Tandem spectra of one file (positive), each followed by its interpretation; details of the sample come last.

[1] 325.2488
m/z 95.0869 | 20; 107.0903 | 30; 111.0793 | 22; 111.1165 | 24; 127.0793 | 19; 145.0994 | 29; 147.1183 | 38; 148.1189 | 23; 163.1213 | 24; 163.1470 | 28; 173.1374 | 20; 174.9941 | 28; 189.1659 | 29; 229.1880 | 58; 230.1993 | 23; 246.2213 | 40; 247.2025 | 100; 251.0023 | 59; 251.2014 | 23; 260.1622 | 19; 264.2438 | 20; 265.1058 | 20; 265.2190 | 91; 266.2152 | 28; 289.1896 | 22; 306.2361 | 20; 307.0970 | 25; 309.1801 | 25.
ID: Best ion formula, uncertain: C18H33N2O3+. This scan alone may not settle the call. Some main peaks are unassigned, so the spectrum may be mixed. Retention time: 4.9 min.

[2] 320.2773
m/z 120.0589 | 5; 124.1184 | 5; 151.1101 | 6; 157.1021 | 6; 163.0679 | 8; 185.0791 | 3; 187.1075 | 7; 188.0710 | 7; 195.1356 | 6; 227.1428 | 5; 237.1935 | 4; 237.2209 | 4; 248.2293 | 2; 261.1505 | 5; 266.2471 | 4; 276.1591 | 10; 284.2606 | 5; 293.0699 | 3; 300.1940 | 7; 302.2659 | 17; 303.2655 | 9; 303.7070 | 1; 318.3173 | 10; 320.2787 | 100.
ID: Best ion formula, uncertain: C17H38NO4+. This scan alone may not settle the call. Retention time: 4.6 min.

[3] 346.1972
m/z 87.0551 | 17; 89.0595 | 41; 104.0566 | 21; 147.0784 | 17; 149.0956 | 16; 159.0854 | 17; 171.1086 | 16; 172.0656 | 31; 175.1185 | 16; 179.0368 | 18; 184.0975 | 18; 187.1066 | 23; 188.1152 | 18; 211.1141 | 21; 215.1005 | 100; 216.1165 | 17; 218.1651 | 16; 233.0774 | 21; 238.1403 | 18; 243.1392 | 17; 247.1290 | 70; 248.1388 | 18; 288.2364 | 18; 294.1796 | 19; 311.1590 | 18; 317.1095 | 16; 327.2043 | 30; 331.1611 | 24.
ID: Precursor loses H2O + NH3 to 311.1590. Small ions: 89.0595 C4H9O2+, 87.0551 C3H7N2O+. Commonly read as 89.0595 (polyethylene glycol unit), though other structures fit. No formula scored well. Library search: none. Retention time: 2.3 min.

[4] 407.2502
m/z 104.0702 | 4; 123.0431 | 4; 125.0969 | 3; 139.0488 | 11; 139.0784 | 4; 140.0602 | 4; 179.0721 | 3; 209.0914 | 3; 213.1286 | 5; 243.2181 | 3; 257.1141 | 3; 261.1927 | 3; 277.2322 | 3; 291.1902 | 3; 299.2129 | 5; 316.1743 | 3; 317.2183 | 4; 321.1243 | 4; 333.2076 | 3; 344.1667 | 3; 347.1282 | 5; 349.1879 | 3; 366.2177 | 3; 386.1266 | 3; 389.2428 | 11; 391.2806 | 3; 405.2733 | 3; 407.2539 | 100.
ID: Precursor loses C6H10O4 to 261.1927. Small ions: 125.0969 C8H13O+, 104.0702 C4H10NO2+. No formula scored well. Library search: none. Retention time: 4.5 min.

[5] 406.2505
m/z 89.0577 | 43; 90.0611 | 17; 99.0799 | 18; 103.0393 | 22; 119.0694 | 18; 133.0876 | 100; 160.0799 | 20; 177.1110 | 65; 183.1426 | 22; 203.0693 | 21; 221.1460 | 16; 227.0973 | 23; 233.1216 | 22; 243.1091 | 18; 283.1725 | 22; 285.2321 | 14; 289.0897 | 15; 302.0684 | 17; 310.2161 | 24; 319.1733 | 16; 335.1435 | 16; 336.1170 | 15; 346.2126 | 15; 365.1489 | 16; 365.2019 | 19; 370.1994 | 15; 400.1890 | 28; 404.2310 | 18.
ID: Small ions: 119.0694 C5H11O3+, 103.0393 C4H7O3+. No formula scored well. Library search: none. Retention time: 3.3 min.

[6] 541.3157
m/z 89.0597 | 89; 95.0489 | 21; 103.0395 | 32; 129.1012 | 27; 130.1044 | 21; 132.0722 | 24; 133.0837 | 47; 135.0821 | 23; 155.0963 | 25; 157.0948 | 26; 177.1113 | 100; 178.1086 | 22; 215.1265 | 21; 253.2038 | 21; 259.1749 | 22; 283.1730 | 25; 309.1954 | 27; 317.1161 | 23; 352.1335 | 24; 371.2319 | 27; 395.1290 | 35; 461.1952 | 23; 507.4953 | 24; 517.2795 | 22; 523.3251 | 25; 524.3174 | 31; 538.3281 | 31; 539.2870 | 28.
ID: Small ions: 103.0395 C4H7O3+, 89.0597 C4H9O2+. Commonly read as 89.0597 (polyethylene glycol unit), though other structures fit. No formula scored well. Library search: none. Retention time: 3.8 min.

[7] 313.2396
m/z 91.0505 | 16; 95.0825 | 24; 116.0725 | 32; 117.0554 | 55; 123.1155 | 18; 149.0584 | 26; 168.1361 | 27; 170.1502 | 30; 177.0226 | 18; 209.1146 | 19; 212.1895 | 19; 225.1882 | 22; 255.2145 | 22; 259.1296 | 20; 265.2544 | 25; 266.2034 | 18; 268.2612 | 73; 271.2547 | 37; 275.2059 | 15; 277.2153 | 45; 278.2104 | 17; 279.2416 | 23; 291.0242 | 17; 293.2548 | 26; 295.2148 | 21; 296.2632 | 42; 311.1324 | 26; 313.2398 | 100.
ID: The ion is C18H33O4+. This scan alone may not settle the call. Retention time: 5.6 min.

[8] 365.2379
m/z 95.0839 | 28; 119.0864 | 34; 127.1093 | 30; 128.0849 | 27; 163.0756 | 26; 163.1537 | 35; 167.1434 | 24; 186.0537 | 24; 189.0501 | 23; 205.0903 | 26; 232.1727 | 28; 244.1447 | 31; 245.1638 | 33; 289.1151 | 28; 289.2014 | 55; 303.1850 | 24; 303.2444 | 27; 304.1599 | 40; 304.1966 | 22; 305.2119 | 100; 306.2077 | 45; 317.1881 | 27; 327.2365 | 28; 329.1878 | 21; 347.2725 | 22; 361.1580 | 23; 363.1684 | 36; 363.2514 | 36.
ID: Small ions: 163.1537 C6H19N4O+, 119.0864 C9H11+. No formula scored well. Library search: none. Retention time: 3.8 min.

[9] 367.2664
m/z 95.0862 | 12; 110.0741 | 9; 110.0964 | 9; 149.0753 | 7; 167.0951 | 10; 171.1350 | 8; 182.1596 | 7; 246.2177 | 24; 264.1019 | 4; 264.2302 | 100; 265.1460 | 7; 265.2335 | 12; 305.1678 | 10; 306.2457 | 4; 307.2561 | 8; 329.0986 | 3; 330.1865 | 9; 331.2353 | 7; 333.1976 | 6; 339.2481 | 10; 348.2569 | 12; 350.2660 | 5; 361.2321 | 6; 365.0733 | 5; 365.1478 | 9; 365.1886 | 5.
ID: Small ions: 110.0964 C7H12N+, 95.0862 C7H11+. No formula scored well. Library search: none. Retention time: 4.9 min.

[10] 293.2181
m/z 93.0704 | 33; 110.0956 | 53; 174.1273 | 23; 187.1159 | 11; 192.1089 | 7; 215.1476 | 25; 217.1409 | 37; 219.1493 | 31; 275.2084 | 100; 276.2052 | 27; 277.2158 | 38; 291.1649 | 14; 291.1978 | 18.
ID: Precursor loses H2O to 275.2084. Small ions: 93.0704 C7H9+. No formula scored well. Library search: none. Retention time: 4.9 min.

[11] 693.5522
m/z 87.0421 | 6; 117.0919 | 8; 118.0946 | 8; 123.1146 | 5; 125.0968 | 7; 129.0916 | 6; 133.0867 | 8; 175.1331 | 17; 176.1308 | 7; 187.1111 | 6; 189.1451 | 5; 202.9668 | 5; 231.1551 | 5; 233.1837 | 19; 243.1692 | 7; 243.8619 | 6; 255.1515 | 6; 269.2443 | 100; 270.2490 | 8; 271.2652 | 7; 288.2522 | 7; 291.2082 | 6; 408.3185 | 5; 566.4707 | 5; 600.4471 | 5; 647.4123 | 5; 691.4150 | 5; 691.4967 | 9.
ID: Small ions: 129.0916 C7H13O2+, 125.0968 C8H13O+, 117.0919 C6H13O2+. No formula scored well. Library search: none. Retention time: 8.9 min.

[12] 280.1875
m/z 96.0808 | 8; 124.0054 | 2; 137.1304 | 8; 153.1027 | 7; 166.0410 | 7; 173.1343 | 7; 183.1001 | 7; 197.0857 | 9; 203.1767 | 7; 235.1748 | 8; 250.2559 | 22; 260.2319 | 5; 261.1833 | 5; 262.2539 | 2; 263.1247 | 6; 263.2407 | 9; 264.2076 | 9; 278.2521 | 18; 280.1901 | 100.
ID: Best ion formula, uncertain: C14H27NNaO3+. Another ion of the same compound would help confirm this. Retention time: 4.8 min.

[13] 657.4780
m/z 91.0551 | 16 [C7H7+]; 99.0814 | 14 [C6H11O+]; 115.0717 | 12; 117.0908 | 100 [C6H13O2+]; 133.1039 | 17; 155.0999 | 15; 160.0808 | 21; 163.1117 | 13 [C11H15O+]; 175.1335 | 66 [C9H19O3+]; 177.1184 | 20; 178.1336 | 17; 189.1255 | 14 [C13H17O+]; 192.0859 | 12; 233.1751 | 61 [C12H25O4+]; 234.1832 | 14; 238.1712 | 14; 244.2268 | 12; 291.2136 | 34; 318.2944 | 12; 341.1313 | 20; 342.1250 | 12; 342.2059 | 16; 349.2517 | 15 [C25H33O+]; 391.1569 | 14; 393.3109 | 29; 407.2956 | 16; 578.3785 | 15; 580.4086 | 14.
ID: [M+H]+ of C33H68O12, probably PPG (11), CC(O)COC(C)COC(C)COC(C)COC(C)COC(C)COC(C)COC(C)COC(C)COC(C)COC(C)CO. Class: Organooxygen compounds. Confidence 0.83. Retention time: 5.3 min.
Chance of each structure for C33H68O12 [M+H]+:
  PPG (11), CC(O)COC(C)COC(C)COC(C)COC(C)COC(C)COC(C)COC(C)COC(C)COC(C)COC(C)CO, p=0.83
  something else, p=0.17

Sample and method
Source: Homo sapiens
Acquired on: maXis
Preparation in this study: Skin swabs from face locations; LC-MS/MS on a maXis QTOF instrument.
Material: facial skin swab
Time: day 14, 0 hours after use
Treatment: Colgate facial cleanser
Title: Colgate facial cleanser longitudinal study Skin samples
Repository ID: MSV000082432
